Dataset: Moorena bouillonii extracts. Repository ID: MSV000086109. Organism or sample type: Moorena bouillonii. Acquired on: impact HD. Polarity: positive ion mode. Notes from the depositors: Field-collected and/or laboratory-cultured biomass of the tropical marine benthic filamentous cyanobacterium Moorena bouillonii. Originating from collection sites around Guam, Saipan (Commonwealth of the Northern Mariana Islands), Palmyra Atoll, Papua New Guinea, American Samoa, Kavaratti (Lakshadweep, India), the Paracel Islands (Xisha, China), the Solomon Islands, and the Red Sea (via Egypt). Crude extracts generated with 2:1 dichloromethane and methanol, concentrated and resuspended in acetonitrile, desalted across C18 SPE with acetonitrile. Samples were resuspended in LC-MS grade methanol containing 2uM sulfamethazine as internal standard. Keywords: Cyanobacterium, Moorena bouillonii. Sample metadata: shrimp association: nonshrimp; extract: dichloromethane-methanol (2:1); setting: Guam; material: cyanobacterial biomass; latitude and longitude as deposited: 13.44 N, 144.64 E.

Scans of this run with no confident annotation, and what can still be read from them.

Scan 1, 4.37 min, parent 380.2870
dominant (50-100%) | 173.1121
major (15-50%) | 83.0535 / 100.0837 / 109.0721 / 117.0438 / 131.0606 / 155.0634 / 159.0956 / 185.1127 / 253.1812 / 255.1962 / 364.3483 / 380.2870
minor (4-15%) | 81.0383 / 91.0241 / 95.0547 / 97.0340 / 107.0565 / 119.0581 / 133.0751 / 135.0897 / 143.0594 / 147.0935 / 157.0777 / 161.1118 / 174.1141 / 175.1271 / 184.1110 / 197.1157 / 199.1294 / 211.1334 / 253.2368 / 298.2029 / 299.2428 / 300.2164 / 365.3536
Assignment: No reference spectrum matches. No confident formula. Fragments with one fitting formula: 131.0606 C8H7N2+.

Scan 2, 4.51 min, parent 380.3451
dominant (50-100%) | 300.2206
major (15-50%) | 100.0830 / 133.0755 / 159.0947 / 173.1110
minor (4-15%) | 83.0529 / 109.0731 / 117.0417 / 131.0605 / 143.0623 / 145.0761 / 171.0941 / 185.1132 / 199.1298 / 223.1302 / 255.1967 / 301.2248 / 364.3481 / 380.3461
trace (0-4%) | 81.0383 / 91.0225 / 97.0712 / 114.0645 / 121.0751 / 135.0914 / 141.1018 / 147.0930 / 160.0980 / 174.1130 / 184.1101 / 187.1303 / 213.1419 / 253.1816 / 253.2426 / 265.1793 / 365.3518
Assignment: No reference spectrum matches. No confident formula. Fragments with one fitting formula: 133.0755 C8H9N2+, 131.0605 C8H7N2+.

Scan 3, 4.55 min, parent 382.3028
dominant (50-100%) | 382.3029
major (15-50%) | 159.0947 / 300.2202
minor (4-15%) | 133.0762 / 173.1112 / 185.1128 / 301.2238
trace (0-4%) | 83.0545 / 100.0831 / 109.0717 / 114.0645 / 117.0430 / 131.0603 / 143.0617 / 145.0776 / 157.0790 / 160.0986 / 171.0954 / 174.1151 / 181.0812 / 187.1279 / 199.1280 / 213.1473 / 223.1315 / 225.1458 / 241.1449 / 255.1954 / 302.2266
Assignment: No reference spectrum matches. No confident formula. Fragments with one fitting formula: 133.0762 C8H9N2+, 131.0603 C8H7N2+.

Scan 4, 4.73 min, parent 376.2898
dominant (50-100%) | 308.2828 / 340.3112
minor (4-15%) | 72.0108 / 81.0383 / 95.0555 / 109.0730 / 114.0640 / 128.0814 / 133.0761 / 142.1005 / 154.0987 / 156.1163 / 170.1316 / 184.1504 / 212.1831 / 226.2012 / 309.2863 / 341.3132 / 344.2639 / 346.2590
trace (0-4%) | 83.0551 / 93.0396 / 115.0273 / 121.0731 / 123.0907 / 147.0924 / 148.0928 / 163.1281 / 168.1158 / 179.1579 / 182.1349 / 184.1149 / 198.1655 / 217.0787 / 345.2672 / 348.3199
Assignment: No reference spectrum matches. No confident formula. Losses from the precursor: CH4O to 344.2639. Fragments with one fitting formula: 133.0761 C8H9N2+, 128.0814 C5H10N3O+.

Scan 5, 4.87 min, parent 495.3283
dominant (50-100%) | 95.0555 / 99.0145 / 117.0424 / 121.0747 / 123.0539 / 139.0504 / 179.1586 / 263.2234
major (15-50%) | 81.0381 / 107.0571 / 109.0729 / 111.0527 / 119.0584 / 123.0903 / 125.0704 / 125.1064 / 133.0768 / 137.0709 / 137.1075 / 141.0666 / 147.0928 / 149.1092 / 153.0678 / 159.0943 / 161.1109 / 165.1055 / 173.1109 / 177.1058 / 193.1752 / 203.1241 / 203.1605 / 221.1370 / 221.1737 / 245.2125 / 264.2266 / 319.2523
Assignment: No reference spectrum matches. No confident formula. Fragments with one fitting formula: 139.0504 C6H7N2O2+, 137.1075 C8H13N2+, 137.0709 C7H9N2O+.

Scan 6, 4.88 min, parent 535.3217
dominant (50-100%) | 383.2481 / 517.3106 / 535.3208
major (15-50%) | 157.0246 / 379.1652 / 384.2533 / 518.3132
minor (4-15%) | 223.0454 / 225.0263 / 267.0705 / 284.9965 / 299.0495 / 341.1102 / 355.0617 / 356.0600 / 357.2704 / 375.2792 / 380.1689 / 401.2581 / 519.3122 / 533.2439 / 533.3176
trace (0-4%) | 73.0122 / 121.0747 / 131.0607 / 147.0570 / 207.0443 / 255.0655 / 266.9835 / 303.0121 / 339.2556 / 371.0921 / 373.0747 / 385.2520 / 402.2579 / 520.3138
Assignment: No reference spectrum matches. Formula candidates: C29H47N2O5S+ 0.13. Losses from the precursor: H2O to 517.3106.

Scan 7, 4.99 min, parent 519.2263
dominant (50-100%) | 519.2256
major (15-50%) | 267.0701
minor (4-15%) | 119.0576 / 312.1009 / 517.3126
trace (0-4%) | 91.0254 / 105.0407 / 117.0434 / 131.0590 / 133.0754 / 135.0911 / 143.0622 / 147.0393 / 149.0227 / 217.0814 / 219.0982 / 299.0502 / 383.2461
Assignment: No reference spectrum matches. No confident formula. Fragments with one fitting formula: 135.0911 C8H11N2+, 133.0754 C8H9N2+.

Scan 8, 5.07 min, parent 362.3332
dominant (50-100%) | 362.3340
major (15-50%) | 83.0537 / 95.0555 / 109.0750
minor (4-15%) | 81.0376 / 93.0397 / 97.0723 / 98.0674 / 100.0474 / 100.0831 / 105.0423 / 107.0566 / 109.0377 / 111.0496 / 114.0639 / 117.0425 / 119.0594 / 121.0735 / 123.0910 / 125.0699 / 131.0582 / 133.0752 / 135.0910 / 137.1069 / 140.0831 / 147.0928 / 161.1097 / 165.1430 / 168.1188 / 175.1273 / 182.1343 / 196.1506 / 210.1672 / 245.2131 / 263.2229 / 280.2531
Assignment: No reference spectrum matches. No confident formula. Fragments with one fitting formula: 137.1069 C8H13N2+, 135.0910 C8H11N2+, 123.0910 C7H11N2+.

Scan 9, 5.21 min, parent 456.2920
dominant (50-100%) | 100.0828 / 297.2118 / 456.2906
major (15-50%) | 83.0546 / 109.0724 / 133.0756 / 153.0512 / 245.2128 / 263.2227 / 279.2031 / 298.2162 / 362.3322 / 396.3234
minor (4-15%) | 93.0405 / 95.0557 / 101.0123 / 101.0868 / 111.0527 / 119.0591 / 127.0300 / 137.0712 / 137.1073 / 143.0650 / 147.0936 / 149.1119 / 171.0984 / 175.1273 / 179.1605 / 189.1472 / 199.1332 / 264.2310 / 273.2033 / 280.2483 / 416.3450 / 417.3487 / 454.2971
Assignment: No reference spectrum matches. No confident formula. Fragments with one fitting formula: 137.1073 C8H13N2+, 137.0712 C7H9N2O+, 133.0756 C8H9N2+.

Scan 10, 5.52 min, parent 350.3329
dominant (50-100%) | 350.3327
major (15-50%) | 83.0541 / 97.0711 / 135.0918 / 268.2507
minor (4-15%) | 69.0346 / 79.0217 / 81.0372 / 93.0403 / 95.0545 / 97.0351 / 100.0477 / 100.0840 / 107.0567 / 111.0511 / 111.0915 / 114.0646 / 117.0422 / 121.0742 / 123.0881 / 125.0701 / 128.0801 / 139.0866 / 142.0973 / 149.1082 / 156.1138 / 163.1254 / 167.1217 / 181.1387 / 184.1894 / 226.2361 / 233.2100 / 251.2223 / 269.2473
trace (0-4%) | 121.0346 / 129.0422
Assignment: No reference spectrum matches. No confident formula. Fragments with one fitting formula: 142.0973 C6H12N3O+, 139.0866 C7H11N2O+, 135.0918 C8H11N2+, 111.0915 C6H11N2+.

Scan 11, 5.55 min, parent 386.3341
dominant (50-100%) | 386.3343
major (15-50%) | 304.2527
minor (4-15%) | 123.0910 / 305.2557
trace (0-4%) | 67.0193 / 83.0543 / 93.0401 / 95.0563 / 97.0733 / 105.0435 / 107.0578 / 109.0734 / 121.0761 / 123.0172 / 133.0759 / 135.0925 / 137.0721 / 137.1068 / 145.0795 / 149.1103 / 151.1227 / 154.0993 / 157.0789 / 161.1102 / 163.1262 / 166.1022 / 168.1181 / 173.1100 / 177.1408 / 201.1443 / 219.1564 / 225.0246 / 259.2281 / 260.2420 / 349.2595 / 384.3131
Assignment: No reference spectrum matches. No confident formula. Fragments with one fitting formula: 151.1227 C9H15N2+, 137.1068 C8H13N2+, 133.0759 C8H9N2+, 121.0761 C7H9N2+.

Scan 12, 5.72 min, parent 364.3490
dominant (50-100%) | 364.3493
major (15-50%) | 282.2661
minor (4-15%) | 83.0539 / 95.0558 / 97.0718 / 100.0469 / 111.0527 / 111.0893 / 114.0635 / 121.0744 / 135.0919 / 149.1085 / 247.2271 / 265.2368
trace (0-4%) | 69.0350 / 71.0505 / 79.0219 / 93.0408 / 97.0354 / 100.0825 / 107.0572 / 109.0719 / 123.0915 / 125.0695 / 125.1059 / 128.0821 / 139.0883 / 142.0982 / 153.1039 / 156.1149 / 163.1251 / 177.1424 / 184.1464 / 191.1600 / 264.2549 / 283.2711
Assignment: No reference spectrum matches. No confident formula. Fragments with one fitting formula: 135.0919 C8H11N2+, 128.0821 C5H10N3O+, 123.0915 C7H11N2+.

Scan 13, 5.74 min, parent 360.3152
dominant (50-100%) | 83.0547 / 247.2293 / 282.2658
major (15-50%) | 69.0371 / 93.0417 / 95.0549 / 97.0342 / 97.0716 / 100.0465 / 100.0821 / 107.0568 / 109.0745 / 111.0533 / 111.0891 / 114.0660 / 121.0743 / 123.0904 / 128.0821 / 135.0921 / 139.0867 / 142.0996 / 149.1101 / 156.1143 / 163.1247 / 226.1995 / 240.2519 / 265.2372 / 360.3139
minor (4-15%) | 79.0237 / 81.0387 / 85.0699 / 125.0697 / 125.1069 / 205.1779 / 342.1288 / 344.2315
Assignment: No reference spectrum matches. No confident formula. Fragments with one fitting formula: 139.0867 C7H11N2O+, 135.0921 C8H11N2+, 128.0821 C5H10N3O+, 125.1069 C7H13N2+, 114.0660 C4H8N3O+.

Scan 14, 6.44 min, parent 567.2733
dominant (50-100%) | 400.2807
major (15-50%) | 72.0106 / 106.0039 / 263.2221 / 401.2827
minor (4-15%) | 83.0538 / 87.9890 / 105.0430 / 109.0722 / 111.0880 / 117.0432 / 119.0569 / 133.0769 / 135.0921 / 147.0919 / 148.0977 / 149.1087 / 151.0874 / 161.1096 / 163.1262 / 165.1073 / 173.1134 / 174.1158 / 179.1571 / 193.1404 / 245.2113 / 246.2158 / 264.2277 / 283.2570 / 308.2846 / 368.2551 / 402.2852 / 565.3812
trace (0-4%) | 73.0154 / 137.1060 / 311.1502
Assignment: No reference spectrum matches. No confident formula. Fragments with one fitting formula: 147.0919 C9H11N2+, 135.0921 C8H11N2+.

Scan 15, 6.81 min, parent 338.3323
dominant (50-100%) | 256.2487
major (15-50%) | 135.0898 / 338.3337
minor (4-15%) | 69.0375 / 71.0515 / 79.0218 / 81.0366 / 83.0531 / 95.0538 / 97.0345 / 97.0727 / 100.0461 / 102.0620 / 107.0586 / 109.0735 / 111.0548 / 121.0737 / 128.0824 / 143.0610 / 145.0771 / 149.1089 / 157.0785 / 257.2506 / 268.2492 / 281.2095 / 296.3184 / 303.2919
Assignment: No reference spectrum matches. No confident formula. Fragments with one fitting formula: 111.0548 C5H7N2O+.

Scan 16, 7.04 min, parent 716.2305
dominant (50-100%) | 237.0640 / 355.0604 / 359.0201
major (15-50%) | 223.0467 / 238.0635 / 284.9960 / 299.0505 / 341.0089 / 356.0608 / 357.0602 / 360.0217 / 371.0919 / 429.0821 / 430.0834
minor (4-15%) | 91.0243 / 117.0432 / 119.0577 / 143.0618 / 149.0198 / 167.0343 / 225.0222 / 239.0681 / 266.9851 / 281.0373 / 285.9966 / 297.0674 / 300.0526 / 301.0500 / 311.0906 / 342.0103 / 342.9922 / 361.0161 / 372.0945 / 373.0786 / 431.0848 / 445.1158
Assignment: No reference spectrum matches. Formula candidates: C33H38N3O15+ 0.18.
